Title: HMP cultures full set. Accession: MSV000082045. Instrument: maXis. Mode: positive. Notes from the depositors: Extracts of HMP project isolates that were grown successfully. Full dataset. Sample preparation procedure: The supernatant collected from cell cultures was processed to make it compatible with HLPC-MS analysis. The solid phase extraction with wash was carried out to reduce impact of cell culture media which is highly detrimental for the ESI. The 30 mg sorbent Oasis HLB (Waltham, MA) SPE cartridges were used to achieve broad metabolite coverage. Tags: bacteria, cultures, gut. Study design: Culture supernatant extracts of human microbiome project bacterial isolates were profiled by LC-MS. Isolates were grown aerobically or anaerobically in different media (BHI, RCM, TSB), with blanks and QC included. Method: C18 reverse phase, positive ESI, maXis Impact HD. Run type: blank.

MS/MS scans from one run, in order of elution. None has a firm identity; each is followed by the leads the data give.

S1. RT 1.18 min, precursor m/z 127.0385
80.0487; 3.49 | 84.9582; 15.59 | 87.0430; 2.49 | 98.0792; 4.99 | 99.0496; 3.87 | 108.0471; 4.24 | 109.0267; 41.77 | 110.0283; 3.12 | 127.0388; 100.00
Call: Tentative composition C6H7O3+. This scan alone may not settle the call.

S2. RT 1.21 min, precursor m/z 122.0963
79.0563; 12.43 | 82.0358; 6.22 | 89.0115; 8.81 | 90.0158; 8.29 | 97.0314; 10.10 | 101.9969; 9.58 | 105.0692; 100.00 [C8H9+] | 107.0349; 6.99 | 115.9400; 7.51 | 122.0968; 29.27 [C8H12N+ (precursor)]
Call: Composition C8H12N+; not identified further. Likely class: Benzene and substituted derivatives. This scan alone may not settle the call.

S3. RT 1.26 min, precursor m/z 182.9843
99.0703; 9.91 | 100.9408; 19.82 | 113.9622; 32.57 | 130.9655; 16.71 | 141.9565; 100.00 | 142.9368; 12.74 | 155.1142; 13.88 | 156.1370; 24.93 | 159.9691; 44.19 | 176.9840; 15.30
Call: Likely inorganic or metal-containing ion. This scan alone may not settle the call.

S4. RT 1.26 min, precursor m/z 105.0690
79.0528; 16.52 [C6H7+] | 81.0133; 5.12 | 86.0307; 7.67 | 105.0698; 100.00 [C8H9+ (precursor)]
Call: Composition C8H9+; not identified further. This scan alone may not settle the call.

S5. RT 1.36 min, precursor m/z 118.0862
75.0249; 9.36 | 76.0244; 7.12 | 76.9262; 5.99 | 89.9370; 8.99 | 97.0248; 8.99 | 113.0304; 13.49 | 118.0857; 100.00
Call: Tentative composition C5H12NO2+.

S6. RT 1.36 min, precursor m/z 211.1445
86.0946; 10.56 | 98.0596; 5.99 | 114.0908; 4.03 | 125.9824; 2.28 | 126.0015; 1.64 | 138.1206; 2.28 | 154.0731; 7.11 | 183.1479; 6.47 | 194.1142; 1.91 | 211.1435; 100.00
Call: Composition C11H19N2O2+; not identified further.

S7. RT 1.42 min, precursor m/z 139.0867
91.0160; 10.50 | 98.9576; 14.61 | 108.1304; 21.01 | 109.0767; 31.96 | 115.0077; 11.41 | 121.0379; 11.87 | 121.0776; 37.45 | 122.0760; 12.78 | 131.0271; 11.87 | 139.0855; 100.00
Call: Tentative composition C7H11N2O+.

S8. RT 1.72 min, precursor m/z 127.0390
81.0335; 12.51 [C5H5O+] | 82.0642; 3.72 | 83.0123; 3.49 [C4H3O2+] | 84.9597; 25.24 | 98.0565; 2.14 | 109.0275; 19.40 [C6H5O2+] | 120.9808; 5.07 | 127.0383; 100.00 [C6H7O3+ (precursor)]
Call: Composition C6H7O3+; not identified further.

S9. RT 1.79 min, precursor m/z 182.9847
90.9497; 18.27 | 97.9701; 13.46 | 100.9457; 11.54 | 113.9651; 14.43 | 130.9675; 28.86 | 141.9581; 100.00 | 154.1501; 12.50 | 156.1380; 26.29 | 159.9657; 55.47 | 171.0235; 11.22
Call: Likely inorganic or metal-containing ion. This scan alone may not settle the call.

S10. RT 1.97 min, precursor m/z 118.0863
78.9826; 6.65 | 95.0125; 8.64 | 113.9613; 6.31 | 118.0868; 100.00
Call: Tentative composition C5H12NO2+.

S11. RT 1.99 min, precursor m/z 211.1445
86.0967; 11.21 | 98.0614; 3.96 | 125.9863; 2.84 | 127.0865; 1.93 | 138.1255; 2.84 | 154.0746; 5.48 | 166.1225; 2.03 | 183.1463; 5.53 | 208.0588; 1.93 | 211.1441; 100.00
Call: Tentatively Cyclo(proline-leucine), CC(C)CC1NC(=O)C2CCCN2C1=O or a related isomer (C11H18N2O2, [M+H]+).

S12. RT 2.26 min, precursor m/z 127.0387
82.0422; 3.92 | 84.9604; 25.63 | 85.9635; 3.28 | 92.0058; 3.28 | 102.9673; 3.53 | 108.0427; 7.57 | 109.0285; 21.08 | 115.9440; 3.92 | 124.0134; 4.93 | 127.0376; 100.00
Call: Composition C6H7O3+; not identified further.

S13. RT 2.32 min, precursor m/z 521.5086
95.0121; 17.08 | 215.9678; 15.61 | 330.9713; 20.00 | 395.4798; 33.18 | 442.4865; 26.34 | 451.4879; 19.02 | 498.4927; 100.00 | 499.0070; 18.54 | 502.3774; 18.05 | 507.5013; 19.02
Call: Fragments with one fitting formula: 95.0121 C5H3O2+.

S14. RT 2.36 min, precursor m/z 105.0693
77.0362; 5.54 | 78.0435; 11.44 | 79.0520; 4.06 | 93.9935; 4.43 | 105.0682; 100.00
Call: Tentative composition C8H9+.

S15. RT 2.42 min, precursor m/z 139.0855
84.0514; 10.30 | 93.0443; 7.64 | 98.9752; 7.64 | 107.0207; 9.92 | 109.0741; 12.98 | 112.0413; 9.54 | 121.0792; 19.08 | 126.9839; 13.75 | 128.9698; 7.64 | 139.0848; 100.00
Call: Tentative composition C7H11N2O+. This scan alone may not settle the call.
